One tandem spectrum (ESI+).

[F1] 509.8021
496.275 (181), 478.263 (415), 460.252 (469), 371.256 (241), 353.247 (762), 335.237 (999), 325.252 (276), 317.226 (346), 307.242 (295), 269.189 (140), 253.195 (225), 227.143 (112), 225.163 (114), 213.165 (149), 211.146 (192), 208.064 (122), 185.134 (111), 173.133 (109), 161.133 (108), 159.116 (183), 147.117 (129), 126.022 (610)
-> Small ions: 173.133 C13H17+, 161.133 C12H17+, 159.116 C12H15+, 147.117 C11H15+. No confident formula. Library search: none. RT 4.1 min.

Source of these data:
Sample origin: Mus musculus
Acquired on: impact
This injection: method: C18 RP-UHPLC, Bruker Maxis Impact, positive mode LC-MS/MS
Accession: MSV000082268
